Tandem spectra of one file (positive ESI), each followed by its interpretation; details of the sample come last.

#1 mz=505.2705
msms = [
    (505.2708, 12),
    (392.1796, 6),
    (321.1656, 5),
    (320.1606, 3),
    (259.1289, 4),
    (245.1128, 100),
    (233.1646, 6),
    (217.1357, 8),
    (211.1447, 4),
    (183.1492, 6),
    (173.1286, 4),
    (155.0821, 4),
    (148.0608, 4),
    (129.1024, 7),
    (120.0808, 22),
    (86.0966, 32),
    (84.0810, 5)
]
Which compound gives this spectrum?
Fragments with one fitting formula: 129.1024 C6H13N2O+, 120.0808 C8H10N+, 86.0966 C5H12N+. Commonly read as 120.0808 (phenylalanine immonium), 86.0966 (leucine or isoleucine immonium), though other structures fit. Ranked ion formulas (unconfirmed): C30H37N2O5+ 0.37. RT = 2.4 min

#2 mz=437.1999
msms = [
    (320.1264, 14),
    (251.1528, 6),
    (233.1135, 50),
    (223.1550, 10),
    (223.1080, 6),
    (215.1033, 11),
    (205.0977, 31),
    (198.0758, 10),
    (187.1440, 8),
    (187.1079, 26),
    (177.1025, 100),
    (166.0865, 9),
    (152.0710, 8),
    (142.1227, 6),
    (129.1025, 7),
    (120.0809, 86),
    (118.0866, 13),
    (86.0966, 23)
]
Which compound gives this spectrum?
Fragments with one fitting formula: 152.0710 C8H10NO2+, 129.1025 C6H13N2O+, 120.0809 C8H10N+, 118.0866 C5H12NO2+, 86.0966 C5H12N+. Commonly read as 120.0809 (phenylalanine immonium), 86.0966 (leucine or isoleucine immonium), though other structures fit. Ranked ion formulas (unconfirmed): C15H29N6O9+ 0.10. RT = 2.4 min

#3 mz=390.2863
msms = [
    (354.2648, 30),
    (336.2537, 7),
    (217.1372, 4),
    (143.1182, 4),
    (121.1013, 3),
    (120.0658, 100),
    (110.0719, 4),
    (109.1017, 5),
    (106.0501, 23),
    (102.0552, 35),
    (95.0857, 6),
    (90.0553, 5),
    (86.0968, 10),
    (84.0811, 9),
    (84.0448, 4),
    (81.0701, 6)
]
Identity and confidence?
Ion formula probably C20H40NO6+. RT = 3.4 min.
Peak formulas, by exact mass: 81.0701: C6H9+ | 84.0811: C5H10N+ | 86.0968: C5H12N+ | 90.0553: C3H8NO2+ | 95.0857: C7H11+ | 102.0552: C4H8NO2+ | 106.0501: C3H8NO3+ | 109.1017: C8H13+ | 120.0658: C4H10NO3+ | 336.2537: C20H34NO3+ (loss of 3 H2O) | 354.2648: C20H36NO4+ (loss of 2 H2O)
Chance of each structure for C20H39NO6 [M+H]+: CC(O)C(NC(=O)CCCCCCCC(O)CCCCCCCO)C(=O)O (in silico) 0.08 | CC(O)C(NC(=O)CCCCCCCCC(O)CCCCCCO)C(=O)O (in silico) 0.04 | CC(O)C(NC(=O)CC(O)CCCCCCCCCCCCCO)C(=O)O (in silico) 0.03 | other 0.85

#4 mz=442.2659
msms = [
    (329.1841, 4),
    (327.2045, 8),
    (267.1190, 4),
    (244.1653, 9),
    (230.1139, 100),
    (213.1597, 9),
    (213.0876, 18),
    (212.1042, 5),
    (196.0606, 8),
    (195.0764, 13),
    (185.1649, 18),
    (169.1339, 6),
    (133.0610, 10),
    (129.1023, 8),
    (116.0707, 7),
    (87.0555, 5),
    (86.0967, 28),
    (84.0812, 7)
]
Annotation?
Ion C20H36N5O6+, likely [M+H]+ of C20H35N5O6; structure open. RT = 1.5 min.
Peak formulas, by exact mass: 84.0812: C5H10N+ | 86.0967: C5H12N+ | 87.0555: C3H7N2O+ | 116.0707: C5H10NO2+ | 129.1023: C6H13N2O+ | 133.0610: C4H9N2O3+ | 169.1339: C9H17N2O+ | 185.1649: C10H21N2O+ | 195.0764: C9H11N2O3+ | 196.0606: C9H10NO4+ | 213.0876: C9H13N2O4+ | 213.1597: C11H21N2O2+ | 230.1139: C9H16N3O4+ | 244.1653: C11H22N3O3+
Chance of each structure for C20H35N5O6 [M+H]+: CCC(C)C(N)C(=O)NC(C(=O)N1CCCC1C(=O)NC(CC(N)=O)C(=O)O)C(C)C (in silico) 0.10 | CC(C)CC(N)C(=O)NC(C(=O)N1CCCC1C(=O)NC(CC(N)=O)C(=O)O)C(C)C (in silico) 0.07 | other 0.83

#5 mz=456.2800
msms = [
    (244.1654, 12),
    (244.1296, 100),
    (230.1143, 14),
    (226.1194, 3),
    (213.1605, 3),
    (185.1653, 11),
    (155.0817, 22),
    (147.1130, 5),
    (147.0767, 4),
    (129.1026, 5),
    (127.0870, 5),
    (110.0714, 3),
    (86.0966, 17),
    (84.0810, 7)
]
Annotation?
Ion formula probably C21H38N5O6+. RT = 1.9 min.
Peak formulas, by exact mass: 84.0810: C5H10N+ | 86.0966: C5H12N+ | 127.0870: C6H11N2O+ | 129.1026: C6H13N2O+ | 147.1130: C6H15N2O2+ | 155.0817: C7H11N2O2+ | 185.1653: C10H21N2O+ | 230.1143: C9H16N3O4+ | 244.1296: C10H18N3O4+ | 244.1654: C11H22N3O3+

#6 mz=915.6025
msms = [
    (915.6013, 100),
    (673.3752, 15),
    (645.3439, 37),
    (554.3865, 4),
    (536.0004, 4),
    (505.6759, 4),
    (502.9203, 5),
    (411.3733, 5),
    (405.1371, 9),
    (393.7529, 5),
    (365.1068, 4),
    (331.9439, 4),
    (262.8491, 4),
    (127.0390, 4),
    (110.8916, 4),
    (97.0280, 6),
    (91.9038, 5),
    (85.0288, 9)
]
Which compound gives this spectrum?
Ion formula probably C47H88NaO15+. RT = 7.6 min.
Peak formulas, by exact mass: 85.0288: C4H5O2+ | 97.0280: C5H5O2+ | 127.0390: C6H7O3+ | 405.1371: C15H26NaO11+ | 645.3439: C30H54NaO13+ | 673.3752: C32H58NaO13+ | 915.6013: C47H88NaO15+ precursor
Chance of each structure for C47H88O15 [M+Na]+: CCC(C)CCCCCCCCCCCCC(=O)OCC(O)COC1OC(COC(=O)CCCCCCCCCCC(C)CC)C(O)C(OC2OC(CO)C(O)C(O)C2O)C1O 0.09 | CCC(C)CCCCCCCCCCCCC(=O)OCC1OC(OCC(O)COC(=O)CCCCCCCCCCC(C)CC)C(O)C(OC2OC(CO)C(O)C(O)C2O)C1O 0.04 | other 0.87

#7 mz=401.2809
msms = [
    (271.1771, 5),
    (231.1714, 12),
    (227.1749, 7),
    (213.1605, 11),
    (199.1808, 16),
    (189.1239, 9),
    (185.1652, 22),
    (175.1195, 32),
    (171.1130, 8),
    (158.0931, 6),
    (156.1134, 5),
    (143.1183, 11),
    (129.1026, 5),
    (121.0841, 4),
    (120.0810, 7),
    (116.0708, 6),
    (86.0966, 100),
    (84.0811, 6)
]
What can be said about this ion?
Fragments with one fitting formula: 143.1183 C7H15N2O+, 129.1026 C6H13N2O+, 120.0810 C8H10N+, 116.0708 C5H10NO2+, 86.0966 C5H12N+, 84.0811 C5H10N+. Commonly read as 86.0966 (leucine or isoleucine immonium), though other structures fit. RT = 2.2 min

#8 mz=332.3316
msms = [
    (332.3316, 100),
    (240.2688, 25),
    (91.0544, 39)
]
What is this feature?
[M]+ of C23H42N; a weak lead is Benzyl-dimethyl-tetradecylammonium, CCCCCCCCCCCCCC[N+](C)(C)Cc1ccccc1 or something close to it. Class: Benzene and substituted derivatives. RT = 7.7 min.
Peak formulas, by exact mass: 91.0544: C7H7+ | 240.2688: C16H34N+ (loss of C7H8) | 332.3316: C23H42N+ precursor
Chance of each structure: Benzyl-dimethyl-tetradecylammonium, CCCCCCCCCCCCCC[N+](C)(C)Cc1ccccc1 as [M]+ 0.63 | Piptamine(antibiotic), CCCCCCCCCCCCCCCN(C)Cc1ccccc1 as [M+H]+ 0.04 | N-benzylhexadecan-1-amine, CCCCCCCCCCCCCCCCNCc1ccccc1 as [M+H]+ 0.04 | other 0.29

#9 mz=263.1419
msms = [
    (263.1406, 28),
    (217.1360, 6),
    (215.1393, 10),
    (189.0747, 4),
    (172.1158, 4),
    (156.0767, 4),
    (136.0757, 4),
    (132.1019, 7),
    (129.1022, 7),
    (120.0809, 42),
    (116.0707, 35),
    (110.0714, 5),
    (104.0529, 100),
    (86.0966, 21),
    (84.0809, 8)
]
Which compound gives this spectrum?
Losses from the precursor: CH4S to 215.1393. Ranked ion formulas (unconfirmed): C11H23N2O3S+ 0.85. If right, neutral C11H22N2O3S, [M+H]+. If C11H23N2O3S+: fragment formulas: 215.1393 C10H19N2O3+, 172.1158 C9H18NS+, 136.0757 C8H10NO+, 132.1019 C6H14NO2+, 129.1022 C6H13N2O+, 120.0809 C8H10N+, 116.0707 C5H10NO2+, 104.0529 C4H10NS+, 86.0966 C5H12N+, 84.0809 C5H10N+. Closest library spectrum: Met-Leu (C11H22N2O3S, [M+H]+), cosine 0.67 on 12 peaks; too weak to name it. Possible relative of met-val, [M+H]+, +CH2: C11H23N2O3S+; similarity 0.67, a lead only. RT = 1.8 min

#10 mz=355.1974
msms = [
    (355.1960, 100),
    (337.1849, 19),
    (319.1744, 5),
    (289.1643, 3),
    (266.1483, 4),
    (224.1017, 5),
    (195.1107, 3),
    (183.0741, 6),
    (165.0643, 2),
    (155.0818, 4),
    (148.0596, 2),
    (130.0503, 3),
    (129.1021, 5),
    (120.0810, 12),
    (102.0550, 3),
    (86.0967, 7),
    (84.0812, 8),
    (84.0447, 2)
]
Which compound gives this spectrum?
Ion formula probably C14H28N4NaO5+. RT = 2.9 min.
Peak formulas, by exact mass: 84.0447: C4H6NO+ | 84.0812: C5H10N+ | 86.0967: C5H12N+ | 102.0550: C4H8NO2+ | 120.0810: C8H10N+ | 129.1021: C6H13N2O+ | 130.0503: C5H8NO3+ | 155.0818: C7H11N2O2+ | 165.0643: C6H10N2NaO2+ | 183.0741: C6H12N2NaO3+ | 195.1107: C8H16N2NaO2+ | 224.1017: C8H15N3NaO3+ | 266.1483: C11H21N3NaO3+ (loss of C3H7NO2) | 337.1849: C14H26N4NaO4+ (loss of H2O) | 355.1960: C14H28N4NaO5+ precursor

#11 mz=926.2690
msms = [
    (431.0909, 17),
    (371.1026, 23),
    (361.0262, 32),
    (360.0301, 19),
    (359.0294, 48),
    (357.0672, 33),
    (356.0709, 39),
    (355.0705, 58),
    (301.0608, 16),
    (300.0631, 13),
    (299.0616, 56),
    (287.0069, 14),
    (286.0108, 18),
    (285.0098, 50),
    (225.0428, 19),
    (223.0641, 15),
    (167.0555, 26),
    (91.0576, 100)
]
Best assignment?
Reads as siloxane background ion. RT = 7.1 min

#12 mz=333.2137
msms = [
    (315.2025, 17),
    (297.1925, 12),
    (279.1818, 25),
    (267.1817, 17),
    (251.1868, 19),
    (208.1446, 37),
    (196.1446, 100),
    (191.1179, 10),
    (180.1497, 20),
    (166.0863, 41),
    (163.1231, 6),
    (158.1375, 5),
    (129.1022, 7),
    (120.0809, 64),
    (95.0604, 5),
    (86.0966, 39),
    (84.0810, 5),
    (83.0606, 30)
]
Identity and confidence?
Ion formula probably C14H29N4O5+. The call may need more than this one scan. RT = 0.5 min.
Peak formulas, by exact mass: 83.0606: C4H7N2+ | 84.0810: C5H10N+ | 86.0966: C5H12N+ | 95.0604: C5H7N2+ | 120.0809: C8H10N+ | 129.1022: C6H13N2O+ | 163.1231: C10H15N2+ | 166.0863: C9H12NO2+ | 180.1497: C10H18N3+ | 191.1179: C11H15N2O+ | 196.1446: C10H18N3O+ | 208.1446: C11H18N3O+ | 267.1817: C13H23N4O2+ (loss of CH6O3) | 279.1818: C14H23N4O2+ (loss of 3 H2O) | 297.1925: C14H25N4O3+ (loss of 2 H2O) | 315.2025: C14H27N4O4+ (loss of H2O)
Chance of each structure for C14H28N4O5 [M+H]+: Ser-Lys-Val, CC(C)C(NC(=O)C(CCCCN)NC(=O)C(N)CO)C(=O)O 0.20 | other 0.80

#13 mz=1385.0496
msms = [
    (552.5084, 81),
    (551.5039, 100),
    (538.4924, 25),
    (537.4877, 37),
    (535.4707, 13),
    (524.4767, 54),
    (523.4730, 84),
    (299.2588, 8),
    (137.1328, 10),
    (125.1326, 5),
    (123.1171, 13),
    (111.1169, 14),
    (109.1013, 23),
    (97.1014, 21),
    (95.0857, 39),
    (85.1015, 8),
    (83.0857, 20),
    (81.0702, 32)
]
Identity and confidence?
Fragments with one fitting formula: 137.1328 C10H17+, 123.1171 C9H15+, 111.1169 C8H15+, 109.1013 C8H13+, 97.1014 C7H13+, 95.0857 C7H11+, 85.1015 C6H13+, 83.0857 C6H11+, 81.0702 C6H9+. RT = 5.6 min

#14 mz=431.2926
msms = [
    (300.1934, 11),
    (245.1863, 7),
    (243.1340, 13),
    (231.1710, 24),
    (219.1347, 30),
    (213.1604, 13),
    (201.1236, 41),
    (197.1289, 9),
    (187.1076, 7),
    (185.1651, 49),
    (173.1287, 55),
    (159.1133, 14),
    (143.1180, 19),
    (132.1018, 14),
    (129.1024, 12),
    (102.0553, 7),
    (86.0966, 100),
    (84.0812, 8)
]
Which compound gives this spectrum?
Fragments with one fitting formula: 173.1287 C8H17N2O2+, 159.1133 C7H15N2O2+, 143.1180 C7H15N2O+, 129.1024 C6H13N2O+, 102.0553 C4H8NO2+, 86.0966 C5H12N+, 84.0812 C5H10N+. Commonly read as 86.0966 (leucine or isoleucine immonium), though other structures fit. Ranked ion formulas (unconfirmed): C25H39N2O4+ 0.14. RT = 2.6 min

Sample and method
Species: Bacillus subtilis
Acquired on: Q Exactive
Study: Bacillus-Fungus interaction IV
